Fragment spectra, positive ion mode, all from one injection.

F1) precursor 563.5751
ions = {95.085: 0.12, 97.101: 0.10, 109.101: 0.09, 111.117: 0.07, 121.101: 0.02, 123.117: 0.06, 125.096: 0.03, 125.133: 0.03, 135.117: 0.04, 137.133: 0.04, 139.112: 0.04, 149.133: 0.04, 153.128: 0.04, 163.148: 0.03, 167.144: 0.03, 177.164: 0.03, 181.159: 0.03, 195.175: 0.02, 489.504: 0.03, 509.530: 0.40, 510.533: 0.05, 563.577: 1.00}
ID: Best ion formula, uncertain: C38H75O2+. A better scan would help confirm this. RT = 68.8 min.
Fragment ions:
563.577 precursor
509.530 C34H69O2+ loss of C4H6
489.504 C34H65O+ loss of C4H10O
195.175 C13H23O+
181.159 C12H21O+
177.164 C13H21+
167.144 C11H19O+
163.148 C12H19+
153.128 C10H17O+
149.133 C11H17+
139.112 C9H15O+
137.133 C10H17+
135.117 C10H15+
125.133 C9H17+
125.096 C8H13O+
123.117 C9H15+
121.101 C9H13+
111.117 C8H15+
109.101 C8H13+
97.101 C7H13+
95.085 C7H11+

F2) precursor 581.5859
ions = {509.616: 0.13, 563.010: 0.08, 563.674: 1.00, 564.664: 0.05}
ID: Reads as inorganic or metal-containing ion. RT = 68.9 min

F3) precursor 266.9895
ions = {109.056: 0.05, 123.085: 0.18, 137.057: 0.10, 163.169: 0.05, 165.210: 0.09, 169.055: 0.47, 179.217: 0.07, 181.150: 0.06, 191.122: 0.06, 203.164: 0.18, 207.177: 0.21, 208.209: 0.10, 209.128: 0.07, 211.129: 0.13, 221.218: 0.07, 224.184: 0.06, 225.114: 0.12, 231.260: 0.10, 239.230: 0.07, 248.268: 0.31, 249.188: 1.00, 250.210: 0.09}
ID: Reads as inorganic or metal-containing ion. A better scan would help confirm this. RT = 68.9 min

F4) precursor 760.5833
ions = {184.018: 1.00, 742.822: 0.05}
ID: Best ion formula, uncertain: C42H83NO8P+. A better scan would help confirm this. Some main peaks are unassigned, so the spectrum may be mixed. RT = 69.0 min

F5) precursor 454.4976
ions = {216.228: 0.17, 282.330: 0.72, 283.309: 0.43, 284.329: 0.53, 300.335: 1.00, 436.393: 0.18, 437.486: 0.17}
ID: Ion formula C30H64NO+; adduct and structure open. A better scan would help confirm this. RT = 69.0 min

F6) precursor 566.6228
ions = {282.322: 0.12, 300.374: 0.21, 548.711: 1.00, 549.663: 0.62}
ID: Ion formula C38H80NO+; adduct and structure open. A better scan would help confirm this. RT = 69.1 min

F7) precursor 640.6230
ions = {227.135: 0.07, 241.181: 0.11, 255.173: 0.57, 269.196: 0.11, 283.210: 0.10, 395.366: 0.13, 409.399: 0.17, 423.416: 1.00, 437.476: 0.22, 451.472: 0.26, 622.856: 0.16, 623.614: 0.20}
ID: Best ion formula, uncertain: C40H82NO4+. RT = 69.1 min

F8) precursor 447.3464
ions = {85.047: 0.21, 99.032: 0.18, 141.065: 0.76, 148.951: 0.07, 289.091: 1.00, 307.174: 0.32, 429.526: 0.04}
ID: Best ion formula, uncertain: C28H47O4+. A better scan would help confirm this. Some main peaks are unassigned, so the spectrum may be mixed. RT = 69.2 min

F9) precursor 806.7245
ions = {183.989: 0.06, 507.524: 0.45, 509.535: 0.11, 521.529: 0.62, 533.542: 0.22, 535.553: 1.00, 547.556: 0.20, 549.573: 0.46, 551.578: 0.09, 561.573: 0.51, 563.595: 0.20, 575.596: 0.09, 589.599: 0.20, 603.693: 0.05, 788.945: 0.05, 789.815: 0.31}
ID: Best ion formula, uncertain: C50H96NO6+. A better scan would help confirm this. RT = 69.2 min

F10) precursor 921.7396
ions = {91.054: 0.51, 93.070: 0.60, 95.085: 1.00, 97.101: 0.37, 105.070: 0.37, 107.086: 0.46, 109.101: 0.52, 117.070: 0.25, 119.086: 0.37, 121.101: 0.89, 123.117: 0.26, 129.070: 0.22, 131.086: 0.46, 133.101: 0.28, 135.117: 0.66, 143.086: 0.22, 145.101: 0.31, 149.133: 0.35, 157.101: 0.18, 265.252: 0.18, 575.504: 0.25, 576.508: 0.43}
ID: Fragments with one fitting formula: 157.101 C12H13+, 149.133 C11H17+, 145.101 C11H13+, 143.086 C11H11+, 135.117 C10H15+, 133.101 C10H13+, 131.086 C10H11+, 129.070 C10H9+, 123.117 C9H15+, 121.101 C9H13+, 119.086 C9H11+, 117.070 C9H9+, 109.101 C8H13+, 107.086 C8H11+, 105.070 C8H9+, 97.101 C7H13+, 95.085 C7H11+, 93.070 C7H9+, 91.054 C7H7+. Often a marker: 91.054 (benzyl or tropylium); isomers are possible. No formula scored well. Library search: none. RT = 69.3 min

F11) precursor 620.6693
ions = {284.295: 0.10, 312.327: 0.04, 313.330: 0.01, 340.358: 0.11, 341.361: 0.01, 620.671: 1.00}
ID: Best ion formula, uncertain: C42H86NO+. RT = 69.4 min.
Ranked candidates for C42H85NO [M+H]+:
N-icosyldocosanamide, CCCCCCCCCCCCCCCCCCCCCC(=O)NCCCCCCCCCCCCCCCCCCCC, p=30%
N-docosylicosanamide, CCCCCCCCCCCCCCCCCCCCCCNC(=O)CCCCCCCCCCCCCCCCCCC, p=12%
N-tetracosyloctadecanamide, CCCCCCCCCCCCCCCCCCCCCCCCNC(=O)CCCCCCCCCCCCCCCCC, p=6%
none of these, p=52%
Fragment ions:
620.671 precursor
340.358 C22H46NO+
312.327 C20H42NO+
284.295 C18H38NO+

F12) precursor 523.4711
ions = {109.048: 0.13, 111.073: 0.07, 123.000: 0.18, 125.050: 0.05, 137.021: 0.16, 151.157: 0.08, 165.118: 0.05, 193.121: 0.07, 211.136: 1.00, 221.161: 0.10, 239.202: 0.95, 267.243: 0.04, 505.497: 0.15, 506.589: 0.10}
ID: Ion formula C33H63O4+; adduct and structure open. A better scan would help confirm this. RT = 69.6 min

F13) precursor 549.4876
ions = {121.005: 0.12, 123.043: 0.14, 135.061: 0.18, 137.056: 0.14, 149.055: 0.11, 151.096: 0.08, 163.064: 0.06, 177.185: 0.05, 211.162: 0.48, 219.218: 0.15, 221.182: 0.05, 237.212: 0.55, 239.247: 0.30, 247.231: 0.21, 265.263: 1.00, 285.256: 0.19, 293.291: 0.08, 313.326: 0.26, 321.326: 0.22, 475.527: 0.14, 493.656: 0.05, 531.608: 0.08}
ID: Best ion formula, uncertain: C35H65O4+. A better scan would help confirm this. RT = 69.6 min

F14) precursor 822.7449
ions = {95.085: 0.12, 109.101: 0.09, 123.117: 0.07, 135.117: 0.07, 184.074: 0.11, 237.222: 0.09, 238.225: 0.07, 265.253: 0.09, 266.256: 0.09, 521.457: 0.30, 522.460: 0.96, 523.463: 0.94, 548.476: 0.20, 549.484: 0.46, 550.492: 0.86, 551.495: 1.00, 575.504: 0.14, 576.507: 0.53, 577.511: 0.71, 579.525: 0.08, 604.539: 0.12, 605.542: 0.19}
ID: Best ion formula, uncertain: C51H98NO6+. The selected precursor is its M+2 isotope peak. RT = 69.6 min

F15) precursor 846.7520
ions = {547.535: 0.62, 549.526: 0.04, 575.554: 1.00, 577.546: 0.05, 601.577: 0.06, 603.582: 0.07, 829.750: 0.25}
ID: Best ion formula, uncertain: C53H100NO6+. A better scan would help confirm this. RT = 69.6 min

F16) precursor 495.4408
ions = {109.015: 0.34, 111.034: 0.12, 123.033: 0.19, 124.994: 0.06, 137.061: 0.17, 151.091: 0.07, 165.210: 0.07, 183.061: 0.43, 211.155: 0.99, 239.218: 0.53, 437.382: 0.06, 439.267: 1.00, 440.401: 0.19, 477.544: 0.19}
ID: Ion formula C31H59O4+; adduct and structure open. A better scan would help confirm this. RT = 69.7 min

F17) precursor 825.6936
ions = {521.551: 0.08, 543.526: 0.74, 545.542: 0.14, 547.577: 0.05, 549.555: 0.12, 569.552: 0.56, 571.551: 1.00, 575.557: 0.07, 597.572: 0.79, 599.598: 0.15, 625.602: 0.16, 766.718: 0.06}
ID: Best ion formula, uncertain: C51H94NaO6+. A better scan would help confirm this. RT = 69.7 min

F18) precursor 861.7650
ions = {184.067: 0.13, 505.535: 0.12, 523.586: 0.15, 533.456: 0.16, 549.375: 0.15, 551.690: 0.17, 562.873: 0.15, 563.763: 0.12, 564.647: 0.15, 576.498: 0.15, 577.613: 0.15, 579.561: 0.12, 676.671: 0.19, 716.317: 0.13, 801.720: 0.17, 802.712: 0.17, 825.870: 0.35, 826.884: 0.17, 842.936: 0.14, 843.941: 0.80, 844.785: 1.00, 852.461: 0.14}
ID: Best ion formula, uncertain: C53H101N2O6+. This ion alone may not settle the call. RT = 69.7 min

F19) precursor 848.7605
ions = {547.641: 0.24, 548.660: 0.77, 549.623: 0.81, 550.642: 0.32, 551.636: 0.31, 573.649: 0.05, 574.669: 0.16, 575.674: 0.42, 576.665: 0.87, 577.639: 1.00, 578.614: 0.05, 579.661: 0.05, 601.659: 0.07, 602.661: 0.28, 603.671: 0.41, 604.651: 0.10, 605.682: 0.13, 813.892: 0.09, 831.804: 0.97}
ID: Best ion formula, uncertain: C53H100NO6+. The selected precursor is its M+2 isotope peak. RT = 69.7 min

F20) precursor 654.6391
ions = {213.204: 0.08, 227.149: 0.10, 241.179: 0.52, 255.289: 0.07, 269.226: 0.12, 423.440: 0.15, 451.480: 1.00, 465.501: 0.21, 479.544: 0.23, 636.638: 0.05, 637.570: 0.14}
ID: Best ion formula, uncertain: C41H84NO4+. RT = 69.8 min

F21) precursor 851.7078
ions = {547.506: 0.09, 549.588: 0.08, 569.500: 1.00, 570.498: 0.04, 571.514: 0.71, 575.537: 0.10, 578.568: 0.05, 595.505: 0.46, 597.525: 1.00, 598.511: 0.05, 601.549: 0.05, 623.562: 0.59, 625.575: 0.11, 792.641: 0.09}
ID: Ion C53H96NaO6+, likely [M+Na]+ of C53H96O6; structure open. Class: Glycerolipids. A better scan would help confirm this. RT = 69.8 min.
Fragment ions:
625.575 C39H77O5+
623.562 C39H75O5+
597.525 C40H69O3+
595.505 C38H68NaO3+
575.537 C36H72NaO3+
547.506 C34H68NaO3+

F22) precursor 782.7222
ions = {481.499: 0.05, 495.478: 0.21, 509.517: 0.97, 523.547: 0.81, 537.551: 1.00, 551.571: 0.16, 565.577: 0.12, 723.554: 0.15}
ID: Best ion formula, uncertain: C48H96NO6+. RT = 70.0 min.
Fragment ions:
523.547 C35H71O2+
495.478 C32H63O3+
481.499 C32H65O2+

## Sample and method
Sample origin: Homo sapiens
Mass spectrometer: LTQ Orbitrap Velos
Run details: material: Calu-3 2B4 cells; method: lipidomics, positive mode; time: 18 hours; treatment: MERS-CoV delta16 mutant infection
Project: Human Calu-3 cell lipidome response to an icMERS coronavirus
